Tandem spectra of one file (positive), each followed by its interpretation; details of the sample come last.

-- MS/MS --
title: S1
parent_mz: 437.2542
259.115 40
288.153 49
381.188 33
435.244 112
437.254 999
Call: Ion C22H38NaO7+, likely [M+Na]+ of C22H38O7; structure open. This ion alone may not settle the call. It comes off at 330 s.
Annotated peaks: 259.115 C10H20NaO6+ | 381.188 C18H30NaO7+ | 437.254 precursor

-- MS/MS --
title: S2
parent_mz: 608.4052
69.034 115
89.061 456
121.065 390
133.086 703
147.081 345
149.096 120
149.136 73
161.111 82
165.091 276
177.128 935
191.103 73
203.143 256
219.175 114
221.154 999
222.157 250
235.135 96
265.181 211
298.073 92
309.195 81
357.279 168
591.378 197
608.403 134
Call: Ion C30H58NO11+, likely [M+NH4]+ of C30H54O11; structure open. Class: Benzene and substituted derivatives. This scan alone may not settle the call. It comes off at 335 s.
Ranked candidates for C30H54O11 [M+NH4]+: CC(C)(C)c1ccc(OCCOCCOCCOCCOCCOCCOCCOCCOCCOCCO)cc1 (in silico), p=0.18 | CCCCc1ccc(OCCOCCOCCOCCOCCOCCOCCOCCOCCOCCO)cc1, p=0.05 | something else, p=0.77
Annotated peaks: 69.034 C4H5O+ | 89.061 C4H9O2+ | 121.065 C8H9O+ | 147.081 C10H11O+ | 149.096 C10H13O+ | 165.091 C10H13O2+ | 177.128 C12H17O+ | 203.143 C14H19O+ | 219.175 C15H23O+ | 221.154 C14H21O2+ | 265.181 C16H25O3+ | 591.378 C30H55O11+ | 608.403 precursor

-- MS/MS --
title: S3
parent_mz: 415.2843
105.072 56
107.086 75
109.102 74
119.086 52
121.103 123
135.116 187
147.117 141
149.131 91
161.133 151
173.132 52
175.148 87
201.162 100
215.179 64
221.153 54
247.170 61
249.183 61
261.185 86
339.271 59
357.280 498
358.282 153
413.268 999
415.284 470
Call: Ion formula C24H40NaO4+; adduct and structure open. It comes off at 335 s.

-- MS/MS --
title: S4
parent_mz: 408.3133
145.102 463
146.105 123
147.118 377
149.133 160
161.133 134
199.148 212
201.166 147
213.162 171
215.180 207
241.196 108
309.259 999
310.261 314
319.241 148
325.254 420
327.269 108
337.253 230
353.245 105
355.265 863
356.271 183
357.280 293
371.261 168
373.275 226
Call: [M+NH4]+ of C24H38O4; probably 12-Ketolithocholic acid, CC(CCC(=O)O)C1CCC2C3CCC4CC(O)CCC4(C)C3CC(=O)C12C or a near isomer. Class: Steroids and steroid derivatives. It comes off at 340 s.
Ranked candidates for C24H38O4 [M+NH4]+: 12-Ketolithocholic acid, CC(CCC(=O)O)C1CCC2C3CCC4CC(O)CCC4(C)C3CC(=O)C12C, p=0.38 | 7alpha-hydroxy-3-oxo-5beta-cholan-24-oate, CC(CCC(=O)O)C1CCC2C3C(O)CC4CC(=O)CCC4(C)C3CCC12C, p=0.08 | 7beta-Hydroxy-12-oxo-5beta-cholan-24-oic Acid, CC(CCC(=O)O)C1CCC2C3C(O)CC4CCCCC4(C)C3CC(=O)C12C, p=0.05 | CC(CCC(=O)O)C1CCC2C3CC(=O)C4CC(O)CCC4(C)C3CCC12C, p=0.03 | something else, p=0.46
Annotated peaks: 145.102 C11H13+ | 147.118 C11H15+ | 149.133 C11H17+ | 161.133 C12H17+ | 199.148 C15H19+ | 213.162 C16H21+ | 215.180 C16H23+ | 309.259 C23H33+ | 319.241 C24H31+ | 325.254 C23H33O+ | 327.269 C23H35O+ | 337.253 C24H33O+ | 355.265 C24H35O2+ | 373.275 C24H37O3+

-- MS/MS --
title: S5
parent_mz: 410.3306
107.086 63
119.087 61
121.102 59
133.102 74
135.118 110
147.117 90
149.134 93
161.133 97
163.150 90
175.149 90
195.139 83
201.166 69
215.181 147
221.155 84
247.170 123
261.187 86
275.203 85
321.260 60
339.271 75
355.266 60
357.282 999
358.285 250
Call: [M+NH4]+ of C24H40O4; probably Deoxycholic acid, CC(CCC(=O)O)C1CCC2C3CCC4CC(O)CCC4(C)C3CC(O)C12C or a near isomer. Class: Steroids and steroid derivatives. It comes off at 355 s.
Ranked candidates for C24H40O4 [M+NH4]+: Deoxycholic acid, CC(CCC(=O)O)C1CCC2C3CCC4CC(O)CCC4(C)C3CC(O)C12C, p=0.41 | Hyodeoxycholic acid, CC(CCC(=O)O)C1CCC2C3CC(O)C4CC(O)CCC4(C)C3CCC12C, p=0.08 | ChenoDeoxyCholic acid, CC(CCC(=O)O)C1CCC2C3C(O)CC4CC(O)CCC4(C)C3CCC12C, p=0.08 | CC(CCC(=O)O)C1CCC2C3CCC4CC(O)CCC4(C)C3C(O)CC12C, p=0.04 | 11beta,12beta-Dihydroxy-5beta-cholan-24-oic Acid, CC(CCC(=O)O)C1CCC2C3CCC4CCCCC4(C)C3C(O)C(O)C12C, p=0.04 | something else, p=0.35
Annotated peaks: 107.086 C8H11+ | 119.087 C9H11+ | 121.102 C9H13+ | 135.118 C10H15+ | 147.117 C11H15+ | 149.134 C11H17+ | 161.133 C12H17+ | 175.149 C13H19+ | 195.139 C12H19O2+ | 215.181 C16H23+ | 221.155 C14H21O2+ | 321.260 C24H33+ | 339.271 C24H35O+ | 357.282 C24H37O2+

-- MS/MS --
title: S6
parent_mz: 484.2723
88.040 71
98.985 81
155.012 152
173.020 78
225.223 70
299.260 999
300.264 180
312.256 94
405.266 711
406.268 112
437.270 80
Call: Likely the lipid LPS 15:0 (C21H42NO9P, [M+H]+). It comes off at 361 s.
Annotated peaks: 88.040 C3H6NO2+ | 98.985 H4O4P+ | 173.020 C3H10O6P+ | 225.223 C15H29O+ | 299.260 C18H35O3+

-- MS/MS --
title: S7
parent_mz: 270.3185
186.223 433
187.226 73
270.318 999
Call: Ion formula C18H40N+; adduct and structure open. Class: Organonitrogen compounds. This scan alone may not settle the call. It comes off at 363 s.
Annotated peaks: 186.223 C12H28N+ | 270.318 precursor

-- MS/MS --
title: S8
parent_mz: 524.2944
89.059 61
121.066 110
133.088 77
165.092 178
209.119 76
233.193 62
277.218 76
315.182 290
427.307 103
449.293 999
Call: Ion C24H46NO9S+, likely [M+NH4]+ of C24H42O9S; structure open. This scan alone may not settle the call. It comes off at 364 s.
Ranked candidates for C24H42O9S [M+NH4]+: CC(C)(C)CC(C)(C)c1ccc(OCCOCCOCCOCCOCCOS(=O)(=O)O)cc1 (in silico), p=0.15 | something else, p=0.85
Annotated peaks: 89.059 C4H9O2+ | 121.066 C8H9O+ | 165.092 C10H13O2+ | 233.193 C13H29OS+ | 315.182 C16H27O6+ | 427.307 C24H43O6+ | 449.293 C23H45O6S+

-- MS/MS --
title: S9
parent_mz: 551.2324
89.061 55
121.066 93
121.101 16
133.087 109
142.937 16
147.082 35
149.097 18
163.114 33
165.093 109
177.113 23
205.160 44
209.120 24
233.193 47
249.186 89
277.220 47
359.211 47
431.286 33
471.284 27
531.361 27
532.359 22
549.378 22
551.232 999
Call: By mass alone: 121.101 C9H13+. It comes off at 364 s.

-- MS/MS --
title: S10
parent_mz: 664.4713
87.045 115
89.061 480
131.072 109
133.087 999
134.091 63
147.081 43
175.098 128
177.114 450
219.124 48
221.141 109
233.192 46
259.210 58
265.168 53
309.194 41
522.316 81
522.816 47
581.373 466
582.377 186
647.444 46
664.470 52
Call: By mass alone: 89.061 C4H9O2+, 87.045 C4H7O2+. It comes off at 368 s.

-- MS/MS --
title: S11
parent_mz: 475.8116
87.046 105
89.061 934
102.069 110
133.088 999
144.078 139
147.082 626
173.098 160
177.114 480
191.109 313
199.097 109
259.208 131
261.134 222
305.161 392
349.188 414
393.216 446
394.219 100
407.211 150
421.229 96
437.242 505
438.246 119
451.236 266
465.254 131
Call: By mass alone: 89.061 C4H9O2+, 87.046 C4H7O2+. It comes off at 369 s.

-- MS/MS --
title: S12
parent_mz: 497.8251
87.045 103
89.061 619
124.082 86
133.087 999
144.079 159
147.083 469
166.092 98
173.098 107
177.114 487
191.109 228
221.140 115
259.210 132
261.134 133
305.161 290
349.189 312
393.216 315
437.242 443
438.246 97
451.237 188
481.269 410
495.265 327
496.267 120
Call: By mass alone: 89.061 C4H9O2+, 87.045 C4H7O2+. It comes off at 369 s.

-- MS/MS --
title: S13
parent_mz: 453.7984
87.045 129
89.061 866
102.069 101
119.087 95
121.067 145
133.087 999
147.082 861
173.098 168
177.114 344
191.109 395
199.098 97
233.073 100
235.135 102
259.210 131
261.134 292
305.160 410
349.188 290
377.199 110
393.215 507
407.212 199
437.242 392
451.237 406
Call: By mass alone: 89.061 C4H9O2+, 87.045 C4H7O2+. It comes off at 369 s.

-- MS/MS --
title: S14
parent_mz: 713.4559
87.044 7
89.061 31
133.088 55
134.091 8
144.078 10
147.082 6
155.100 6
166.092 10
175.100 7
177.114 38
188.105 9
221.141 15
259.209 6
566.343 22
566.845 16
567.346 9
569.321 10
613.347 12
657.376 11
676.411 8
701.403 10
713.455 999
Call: By mass alone: 89.061 C4H9O2+, 87.044 C4H7O2+. It comes off at 369 s.

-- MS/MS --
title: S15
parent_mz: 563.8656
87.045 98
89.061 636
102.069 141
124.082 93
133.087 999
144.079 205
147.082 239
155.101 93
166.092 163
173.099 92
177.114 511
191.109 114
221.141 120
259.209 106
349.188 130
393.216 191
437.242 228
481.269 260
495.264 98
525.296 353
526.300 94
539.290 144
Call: By mass alone: 89.061 C4H9O2+, 87.045 C4H7O2+. It comes off at 372 s.

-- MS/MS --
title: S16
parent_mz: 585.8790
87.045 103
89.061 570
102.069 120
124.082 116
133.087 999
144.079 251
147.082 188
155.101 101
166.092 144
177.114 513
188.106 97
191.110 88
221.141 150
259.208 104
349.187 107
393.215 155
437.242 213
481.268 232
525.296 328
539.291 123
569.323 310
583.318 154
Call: By mass alone: 89.061 C4H9O2+, 87.045 C4H7O2+. It comes off at 372 s.

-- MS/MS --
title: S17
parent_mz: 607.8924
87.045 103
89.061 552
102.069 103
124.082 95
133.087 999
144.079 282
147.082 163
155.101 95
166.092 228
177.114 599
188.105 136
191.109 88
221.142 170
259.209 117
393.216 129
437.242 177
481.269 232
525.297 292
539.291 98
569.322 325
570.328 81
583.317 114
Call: By mass alone: 89.061 C4H9O2+, 87.045 C4H7O2+. It comes off at 373 s.

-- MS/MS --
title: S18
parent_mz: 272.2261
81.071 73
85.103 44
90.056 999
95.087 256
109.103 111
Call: By mass alone: 81.071 C6H9+. It comes off at 373 s.

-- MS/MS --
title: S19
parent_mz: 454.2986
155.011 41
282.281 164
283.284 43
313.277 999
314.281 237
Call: Likely the lipid LPE 16:0 (C21H44NO7P, [M+H]+). It comes off at 383 s.

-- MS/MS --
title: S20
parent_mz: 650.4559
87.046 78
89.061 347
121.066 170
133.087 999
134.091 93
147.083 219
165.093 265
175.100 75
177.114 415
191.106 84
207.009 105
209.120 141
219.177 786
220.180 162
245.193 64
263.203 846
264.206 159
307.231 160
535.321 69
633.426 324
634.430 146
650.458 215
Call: Neutral losses: NH3 to 633.426. By mass alone: 89.061 C4H9O2+. It comes off at 385 s.

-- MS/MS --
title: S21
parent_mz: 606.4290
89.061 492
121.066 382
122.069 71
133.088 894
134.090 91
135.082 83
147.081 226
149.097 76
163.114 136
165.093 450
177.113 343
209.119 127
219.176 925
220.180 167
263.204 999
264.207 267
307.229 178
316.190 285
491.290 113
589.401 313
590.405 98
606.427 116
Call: Neutral losses: NH3 to 589.401. By mass alone: 89.061 C4H9O2+. It comes off at 385 s.

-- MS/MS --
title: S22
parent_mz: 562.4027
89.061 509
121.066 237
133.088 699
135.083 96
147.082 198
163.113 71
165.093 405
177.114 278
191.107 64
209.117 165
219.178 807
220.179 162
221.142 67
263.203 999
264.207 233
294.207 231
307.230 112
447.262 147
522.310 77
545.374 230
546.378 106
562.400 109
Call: Neutral losses: NH3 to 545.374. By mass alone: 89.061 C4H9O2+. It comes off at 385 s.

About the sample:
Source: Homo sapiens
MS platform: maXis
Preparation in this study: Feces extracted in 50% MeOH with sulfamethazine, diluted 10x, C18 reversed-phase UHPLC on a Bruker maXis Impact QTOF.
Extract: 50% methanol
Clinical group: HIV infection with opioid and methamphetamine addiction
Treatment: with buffer
Method: C18 RP-UHPLC, Bruker maXis Impact
Material: feces
Study: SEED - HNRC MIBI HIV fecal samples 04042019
Keywords: CMI, SEED, HIV, fecal, Human
